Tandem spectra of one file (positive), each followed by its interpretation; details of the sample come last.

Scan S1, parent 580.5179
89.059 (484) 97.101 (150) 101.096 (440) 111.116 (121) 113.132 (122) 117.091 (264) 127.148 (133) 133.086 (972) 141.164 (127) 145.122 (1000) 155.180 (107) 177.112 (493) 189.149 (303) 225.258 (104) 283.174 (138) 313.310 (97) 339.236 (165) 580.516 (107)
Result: Likely CCCCCCCCCCCCCCCCOCCOCCOCCOCCOCCOCCOCCCC or a close isomer (C32H66O7, [M+NH4]+). (p = 0.71). Retention time: 27.6 min.
Candidates for C32H66O7 [M+NH4]+, with the chance of each: 71% CCCCCCCCCCCCCCCCOCCOCCOCCOCCOCCOCCOCCCC; 29% none of these
Peak assignments: 97.101 C7H13+; 101.096 C6H13O+; 111.116 C8H15+; 113.132 C8H17+; 117.091 C6H13O2+; 127.148 C9H19+; 141.164 C10H21+; 145.122 C8H17O2+; 155.180 C11H23+; 189.149 C10H21O3+; 225.258 C16H33+; 283.174 C12H27O7+; 313.310 C20H41O2+; 339.236 C16H35O7+; 580.516 C32H70NO7+ (precursor)

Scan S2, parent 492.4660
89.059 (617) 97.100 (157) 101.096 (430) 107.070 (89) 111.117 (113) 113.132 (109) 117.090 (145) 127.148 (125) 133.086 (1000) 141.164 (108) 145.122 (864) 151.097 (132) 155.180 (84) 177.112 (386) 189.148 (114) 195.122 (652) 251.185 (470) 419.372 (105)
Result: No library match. No formula scored well. Low-mass fragments fit 155.180 C11H23+, 141.164 C10H21+, 127.148 C9H19+, 113.132 C8H17+, 111.117 C8H15+, 107.070 C4H11O3+, 97.100 C7H13+, 89.059 C4H9O2+. Retention time: 27.8 min.

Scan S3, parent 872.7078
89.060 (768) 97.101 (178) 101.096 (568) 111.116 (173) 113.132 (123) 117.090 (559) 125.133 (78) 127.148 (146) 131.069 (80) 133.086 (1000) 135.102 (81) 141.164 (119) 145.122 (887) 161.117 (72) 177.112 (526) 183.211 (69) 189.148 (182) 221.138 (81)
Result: Tentatively CCCCCCCCCCCCCCCCCCOCCOCCOCCOCCOCCOCCOCCOCCOCCOCCOCCOCCOCCCC or a related isomer (C46H94O13, [M+NH4]+). Likely class: Organooxygen compounds. (p = 0.51). Retention time: 27.9 min.
Candidates for C46H94O13 [M+NH4]+, with the chance of each: 51% CCCCCCCCCCCCCCCCCCOCCOCCOCCOCCOCCOCCOCCOCCOCCOCCOCCOCCOCCCC; 49% none of these
Peak assignments: 97.101 C7H13+; 101.096 C6H13O+; 111.116 C8H15+; 113.132 C8H17+; 117.090 C6H13O2+; 125.133 C9H17+; 127.148 C9H19+; 131.069 C6H11O3+; 135.102 C6H15O3+; 141.164 C10H21+; 145.122 C8H17O2+; 161.117 C8H17O3+; 183.211 C13H27+; 189.148 C10H21O3+

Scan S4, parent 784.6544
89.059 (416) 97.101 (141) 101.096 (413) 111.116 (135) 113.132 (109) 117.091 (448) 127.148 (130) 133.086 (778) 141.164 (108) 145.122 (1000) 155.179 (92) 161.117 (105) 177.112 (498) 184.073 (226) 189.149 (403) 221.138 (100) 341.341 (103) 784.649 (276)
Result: Tentatively CCCCCCCCCCCCCCCCCCOCCOCCOCCOCCOCCOCCOCCOCCOCCOCCOCCCC or a related isomer (C42H86O11, [M+NH4]+). Likely class: Organooxygen compounds. (p = 0.51). Retention time: 27.9 min.
Candidates for C42H86O11 [M+NH4]+, with the chance of each: 51% CCCCCCCCCCCCCCCCCCOCCOCCOCCOCCOCCOCCOCCOCCOCCOCCOCCCC; 49% none of these
Peak assignments: 97.101 C7H13+; 101.096 C6H13O+; 111.116 C8H15+; 113.132 C8H17+; 117.091 C6H13O2+; 127.148 C9H19+; 141.164 C10H21+; 145.122 C8H17O2+; 155.179 C11H23+; 161.117 C8H17O3+; 184.073 C9H12O4+•; 189.149 C10H21O3+; 341.341 C22H45O2+; 784.649 C42H90NO11+ (precursor)

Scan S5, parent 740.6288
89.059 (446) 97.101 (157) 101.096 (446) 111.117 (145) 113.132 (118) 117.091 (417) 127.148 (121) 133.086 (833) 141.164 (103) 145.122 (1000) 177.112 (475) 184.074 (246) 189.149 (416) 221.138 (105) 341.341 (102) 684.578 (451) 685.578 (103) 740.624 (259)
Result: Tentatively CCCCCCCCCCCCCCCCCCOCCOCCOCCOCCOCCOCCOCCOCCOCCOCCCC or a related isomer (C40H82O10, [M+NH4]+). Likely class: Organooxygen compounds. (p = 0.51). Retention time: 28.1 min.
Candidates for C40H82O10 [M+NH4]+, with the chance of each: 51% CCCCCCCCCCCCCCCCCCOCCOCCOCCOCCOCCOCCOCCOCCOCCOCCCC; 49% none of these
Peak assignments: 97.101 C7H13+; 101.096 C6H13O+; 111.117 C8H15+; 113.132 C8H17+; 117.091 C6H13O2+; 127.148 C9H19+; 141.164 C10H21+; 145.122 C8H17O2+; 184.074 C9H12O4+•; 189.149 C10H21O3+; 341.341 C22H45O2+; 740.624 C40H86NO10+ (precursor)

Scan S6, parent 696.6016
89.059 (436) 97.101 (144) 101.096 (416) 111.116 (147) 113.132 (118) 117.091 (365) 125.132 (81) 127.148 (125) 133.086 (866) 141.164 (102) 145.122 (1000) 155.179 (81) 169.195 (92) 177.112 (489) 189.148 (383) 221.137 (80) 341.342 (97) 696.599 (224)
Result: Tentatively CCCCCCCCCCCCCCCCCCOCCOCCOCCOCCOCCOCCOCCOCCOCCCC or a related isomer (C38H78O9, [M+NH4]+). Likely class: Organooxygen compounds. (p = 0.51). Retention time: 28.2 min.
Candidates for C38H78O9 [M+NH4]+, with the chance of each: 51% CCCCCCCCCCCCCCCCCCOCCOCCOCCOCCOCCOCCOCCOCCOCCCC; 49% none of these
Peak assignments: 97.101 C7H13+; 101.096 C6H13O+; 111.116 C8H15+; 113.132 C8H17+; 117.091 C6H13O2+; 125.132 C9H17+; 127.148 C9H19+; 141.164 C10H21+; 145.122 C8H17O2+; 155.179 C11H23+; 169.195 C12H25+; 189.148 C10H21O3+; 341.342 C22H45O2+; 696.599 C38H82NO9+ (precursor)

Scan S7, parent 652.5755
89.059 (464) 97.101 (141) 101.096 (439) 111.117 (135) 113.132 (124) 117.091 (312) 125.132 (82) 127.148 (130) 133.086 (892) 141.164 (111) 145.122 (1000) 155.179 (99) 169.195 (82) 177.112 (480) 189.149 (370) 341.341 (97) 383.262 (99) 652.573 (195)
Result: Tentatively CCCCCCCCCCCCCCCCCCOCCOCCOCCOCCOCCOCCOCCOCCCC or a related isomer (C36H74O8, [M+NH4]+). Likely class: Organooxygen compounds. (p = 0.51). Retention time: 28.2 min.
Candidates for C36H74O8 [M+NH4]+, with the chance of each: 51% CCCCCCCCCCCCCCCCCCOCCOCCOCCOCCOCCOCCOCCOCCCC; 49% none of these
Peak assignments: 97.101 C7H13+; 101.096 C6H13O+; 111.117 C8H15+; 113.132 C8H17+; 117.091 C6H13O2+; 125.132 C9H17+; 127.148 C9H19+; 141.164 C10H21+; 145.122 C8H17O2+; 155.179 C11H23+; 169.195 C12H25+; 189.149 C10H21O3+; 341.341 C22H45O2+; 383.262 C18H39O8+; 652.573 C36H78NO8+ (precursor)

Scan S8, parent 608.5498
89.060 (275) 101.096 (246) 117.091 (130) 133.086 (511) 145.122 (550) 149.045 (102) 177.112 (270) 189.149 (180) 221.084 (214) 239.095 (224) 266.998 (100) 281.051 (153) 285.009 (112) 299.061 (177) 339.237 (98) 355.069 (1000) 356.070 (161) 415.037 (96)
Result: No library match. No formula scored well. Low-mass fragments fit 89.060 C4H9O2+. Retention time: 28.3 min.

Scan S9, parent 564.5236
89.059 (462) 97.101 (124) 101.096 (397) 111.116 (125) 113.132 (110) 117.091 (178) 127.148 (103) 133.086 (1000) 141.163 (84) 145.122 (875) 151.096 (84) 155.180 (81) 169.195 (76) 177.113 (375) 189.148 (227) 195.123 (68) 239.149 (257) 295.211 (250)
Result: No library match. No formula scored well. Low-mass fragments fit 169.195 C12H25+, 155.180 C11H23+, 141.163 C10H21+, 127.148 C9H19+, 113.132 C8H17+, 111.116 C8H15+, 97.101 C7H13+, 89.059 C4H9O2+. Retention time: 28.5 min.

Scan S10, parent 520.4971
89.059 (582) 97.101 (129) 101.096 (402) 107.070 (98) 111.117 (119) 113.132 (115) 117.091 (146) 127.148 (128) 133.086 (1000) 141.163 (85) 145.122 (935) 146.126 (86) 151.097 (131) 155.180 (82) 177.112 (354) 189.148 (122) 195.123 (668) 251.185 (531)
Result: Tentatively 1-[2-[2-[2-(2-butoxyethoxy)ethoxy]ethoxy]ethoxy]octadecane, CCCCCCCCCCCCCCCCCCOCCOCCOCCOCCOCCCC or a related isomer (C30H62O5, [M+NH4]+). (p = 0.51). Retention time: 28.6 min.
Candidates for C30H62O5 [M+NH4]+, with the chance of each: 51% 1-[2-[2-[2-(2-butoxyethoxy)ethoxy]ethoxy]ethoxy]octadecane, CCCCCCCCCCCCCCCCCCOCCOCCOCCOCCOCCCC; 49% none of these
Peak assignments: 97.101 C7H13+; 101.096 C6H13O+; 107.070 C4H11O3+; 111.117 C8H15+; 113.132 C8H17+; 117.091 C6H13O2+; 127.148 C9H19+; 141.163 C10H21+; 145.122 C8H17O2+; 151.097 C6H15O4+; 155.180 C11H23+; 189.148 C10H21O3+; 195.123 C8H19O5+; 251.185 C12H27O5+

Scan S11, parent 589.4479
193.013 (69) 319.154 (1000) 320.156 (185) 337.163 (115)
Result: C36H61O6+; most likely C36H60O6 as [M+H]+. No structure assigned. Likely class: Benzene and substituted derivatives. (p = 0.94). Retention time: 31.0 min.
Candidates for C36H60O6 [M+H]+, with the chance of each: 22% trinonyl benzene-1,2,4-tricarboxylate, CCCCCCCCCOC(=O)c1ccc(C(=O)OCCCCCCCCC)c(C(=O)OCCCCCCCCC)c1; 17% tris(7-methyloctyl) benzene-1,2,4-tricarboxylate, CC(C)CCCCCCOC(=O)c1ccc(C(=O)OCCCCCCC(C)C)c(C(=O)OCCCCCCC(C)C)c1; 3% trinonyl benzene-1,2,3-tricarboxylate, CCCCCCCCCOC(=O)c1cccc(C(=O)OCCCCCCCCC)c1C(=O)OCCCCCCCCC; 58% none of these
Peak assignments: 193.013 C9H5O5+; 319.154 C18H23O5+; 337.163 C18H25O6+

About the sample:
Source given for the study: freshwater phytoplankton environmental sample
MS platform: impact
Extract: 75% methanol in water
Material: plankton net biomass from pond surface water
Setting: eutrophic fishpond
Method: C18 reversed-phase, ESI positive, Bruker Impact HD QTOF
Title: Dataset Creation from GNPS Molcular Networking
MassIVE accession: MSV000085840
